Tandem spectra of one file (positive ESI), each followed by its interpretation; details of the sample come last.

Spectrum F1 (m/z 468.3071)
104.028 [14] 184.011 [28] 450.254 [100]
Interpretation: Ion formula C22H47NO7P+; adduct and structure open. A better scan would help confirm this. Much of the strong signal is not assigned to this ion. Eluted at 6.2 min.

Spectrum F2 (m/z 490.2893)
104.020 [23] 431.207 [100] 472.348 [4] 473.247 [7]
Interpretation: Ion formula C22H46NNaO7P+; adduct and structure open. A better scan would help confirm this. Eluted at 6.3 min.

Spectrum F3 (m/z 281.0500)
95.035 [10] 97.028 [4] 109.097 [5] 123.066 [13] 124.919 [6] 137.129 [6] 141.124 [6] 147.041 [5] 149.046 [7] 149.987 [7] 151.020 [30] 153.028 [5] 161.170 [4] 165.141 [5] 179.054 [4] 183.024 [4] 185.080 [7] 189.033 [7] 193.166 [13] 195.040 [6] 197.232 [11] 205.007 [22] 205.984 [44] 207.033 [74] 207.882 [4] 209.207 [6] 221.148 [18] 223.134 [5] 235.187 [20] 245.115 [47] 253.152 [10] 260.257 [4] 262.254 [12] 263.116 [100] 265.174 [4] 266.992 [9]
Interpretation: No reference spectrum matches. No formula scored well. Fragments with one fitting formula: 149.046 C6H5N4O+, 123.066 C5H7N4+, 95.035 C3H3N4+. Eluted at 6.5 min.

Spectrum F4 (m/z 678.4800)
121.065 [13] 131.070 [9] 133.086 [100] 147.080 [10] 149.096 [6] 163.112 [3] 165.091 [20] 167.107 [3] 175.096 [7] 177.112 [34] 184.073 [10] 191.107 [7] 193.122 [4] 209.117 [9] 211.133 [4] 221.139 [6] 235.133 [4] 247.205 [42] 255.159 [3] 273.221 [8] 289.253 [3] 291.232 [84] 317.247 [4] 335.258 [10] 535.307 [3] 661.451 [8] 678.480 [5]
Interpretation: Tentatively CCCCCCCCCc1ccc(OCCOCCOCCOCCOCCOCCOCCOCCOCCOCCO)cc1 or a related isomer (C35H64O11, [M+NH4]+). Likely class: Phenol ethers. Eluted at 6.5 min.
Candidates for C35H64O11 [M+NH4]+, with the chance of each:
  CCCCCCCCCc1ccc(OCCOCCOCCOCCOCCOCCOCCOCCOCCOCCO)cc1 (0.34)
  CC(C)CC(C)CC(C)c1ccc(OCCOCCOCCOCCOCCOCCOCCOCCOCCOCCO)cc1 (0.06)
  CCC(C)CCC(CC)c1ccc(OCCOCCOCCOCCOCCOCCOCCOCCOCCOCCO)cc1 (0.06)
  CCCCCCC(C)(C)c1ccc(OCCOCCOCCOCCOCCOCCOCCOCCOCCOCCO)cc1 (0.04)
  CC(C)CCCCCCc1ccc(OCCOCCOCCOCCOCCOCCOCCOCCOCCOCCO)cc1 (0.03)
  something else (0.47)
Peak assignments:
  121.065 = C8H9O+
  131.070 = C6H11O3+
  133.086 = C6H13O3+
  147.080 = C10H11O+
  149.096 = C10H13O+
  165.091 = C10H13O2+
  175.096 = C8H15O4+
  177.112 = C8H17O4+
  184.073 = C9H12O4+•
  191.107 = C12H15O2+
  193.122 = C12H17O2+
  209.117 = C12H17O3+
  211.133 = C12H19O3+
  221.139 = C10H21O5+
  247.205 = C17H27O+
  273.221 = C19H29O+
  291.232 = C19H31O2+
  335.258 = C21H35O3+
  661.451 = C35H65O11+ loss of NH3
  678.480 = C35H68NO11+ precursor

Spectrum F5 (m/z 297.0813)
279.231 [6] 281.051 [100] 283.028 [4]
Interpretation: Tentatively Fluzinamide, CNC(=O)N1CC(Oc2cccc(C(F)(F)F)c2)C1 (C12H13F3N2O2, [M+Na]+). Eluted at 6.6 min.
Candidates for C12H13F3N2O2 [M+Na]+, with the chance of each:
  Fluzinamide, CNC(=O)N1CC(Oc2cccc(C(F)(F)F)c2)C1 (0.62)
  something else (0.38)
Peak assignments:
  281.051 = C11H9F3N2NaO2+ loss of CH4

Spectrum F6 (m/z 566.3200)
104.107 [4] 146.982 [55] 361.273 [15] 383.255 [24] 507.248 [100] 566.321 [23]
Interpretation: Likely the lipid LPC 20:4 (C28H50NO7P, [M+Na]+). Eluted at 6.6 min.
Peak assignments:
  146.982 = C2H5NaO4P+
  361.273 = C23H37O3+
  507.248 = C25H41NaO7P+ loss of C3H9N
  566.321 = C28H50NNaO7P+ precursor

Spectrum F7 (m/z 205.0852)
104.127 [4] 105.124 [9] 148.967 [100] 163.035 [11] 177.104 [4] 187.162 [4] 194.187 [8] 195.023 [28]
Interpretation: Best ion formula, uncertain: C12H13O3+. A better scan would help confirm this. Much of the strong signal is not assigned to this ion. Eluted at 6.6 min.

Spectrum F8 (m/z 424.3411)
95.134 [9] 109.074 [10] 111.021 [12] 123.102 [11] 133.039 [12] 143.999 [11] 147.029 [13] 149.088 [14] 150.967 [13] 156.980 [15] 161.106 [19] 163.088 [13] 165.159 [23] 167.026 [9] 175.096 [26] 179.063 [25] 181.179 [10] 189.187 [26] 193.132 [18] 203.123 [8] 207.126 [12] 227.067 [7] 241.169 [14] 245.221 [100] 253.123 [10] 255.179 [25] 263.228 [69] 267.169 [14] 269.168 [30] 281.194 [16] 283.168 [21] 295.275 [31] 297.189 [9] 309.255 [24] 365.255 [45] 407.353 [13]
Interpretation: Best ion formula, uncertain: C25H46NO4+. A better scan would help confirm this. Eluted at 6.6 min.

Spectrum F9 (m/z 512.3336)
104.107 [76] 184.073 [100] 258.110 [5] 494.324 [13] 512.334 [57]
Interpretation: Tentatively the lipid LPC 16:0;O (C24H50NO8P, [M+H]+). Eluted at 6.6 min.
Peak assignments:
  104.107 = C5H14NO+
  184.073 = C5H15NO4P+
  258.110 = C8H21NO6P+
  494.324 = C24H49NO7P+ loss of H2O
  512.334 = C24H51NO8P+ precursor

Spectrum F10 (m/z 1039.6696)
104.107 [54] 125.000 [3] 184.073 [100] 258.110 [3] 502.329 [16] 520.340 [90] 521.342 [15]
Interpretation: Best ion formula, uncertain: C52H101N2O14P2+. Likely class: Glycerophospholipids. Eluted at 6.8 min.
Peak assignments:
  104.107 = C5H14NO+
  184.073 = C5H15NO4P+

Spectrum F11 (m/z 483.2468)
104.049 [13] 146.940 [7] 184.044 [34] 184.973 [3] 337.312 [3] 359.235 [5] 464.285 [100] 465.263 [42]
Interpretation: Best ion formula, uncertain: C23H41NaO7P+. This ion alone may not settle the call. Much of the strong signal is not assigned to this ion. Eluted at 6.8 min.

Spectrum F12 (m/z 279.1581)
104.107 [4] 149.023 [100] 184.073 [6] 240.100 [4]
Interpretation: Tentatively Dibutyl phthalate, CCCCOC(=O)c1ccccc1C(=O)OCCCC or a related isomer (C16H22O4, [M+H]+). Likely class: Benzene and substituted derivatives. Eluted at 6.9 min.
Candidates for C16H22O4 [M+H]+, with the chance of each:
  Dibutyl phthalate, CCCCOC(=O)c1ccccc1C(=O)OCCCC (0.51)
  Diisobutyl phthalate, CC(C)COC(=O)c1ccccc1C(=O)OCC(C)C (0.07)
  MEHP, CCCCC(CC)COC(=O)c1ccccc1C(=O)O (0.05)
  something else (0.37)
Peak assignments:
  149.023 = C8H5O3+

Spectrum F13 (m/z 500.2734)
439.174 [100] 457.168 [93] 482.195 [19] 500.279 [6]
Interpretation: Ion formula C23H44NNaO7P+; adduct and structure open. A better scan would help confirm this. Much of the strong signal is not assigned to this ion. Eluted at 7.0 min.

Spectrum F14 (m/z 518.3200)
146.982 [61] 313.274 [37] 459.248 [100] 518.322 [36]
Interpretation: Tentatively the lipid LPC 16:0 (C24H50NO7P, [M+Na]+). Eluted at 7.2 min.
Peak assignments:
  146.982 = C2H5NaO4P+
  313.274 = C19H37O3+
  459.248 = C21H41NaO7P+ loss of C3H9N
  518.322 = C24H50NNaO7P+ precursor

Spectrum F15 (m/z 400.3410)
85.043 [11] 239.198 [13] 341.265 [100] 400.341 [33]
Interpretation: Best ion formula, uncertain: C23H46NO4+. Eluted at 7.2 min.

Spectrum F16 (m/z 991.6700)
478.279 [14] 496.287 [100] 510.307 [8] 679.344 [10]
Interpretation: Best ion formula, uncertain: C48H101N2O14P2+. A better scan would help confirm this. Eluted at 7.3 min.

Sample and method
Sample origin: Homo sapiens
MS platform: LTQ Velos ETD
Study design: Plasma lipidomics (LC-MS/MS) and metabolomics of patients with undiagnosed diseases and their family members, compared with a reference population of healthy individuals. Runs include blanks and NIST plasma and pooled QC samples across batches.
Method: LC-MS/MS lipidomics, positive mode
Material: blood plasma
Clinical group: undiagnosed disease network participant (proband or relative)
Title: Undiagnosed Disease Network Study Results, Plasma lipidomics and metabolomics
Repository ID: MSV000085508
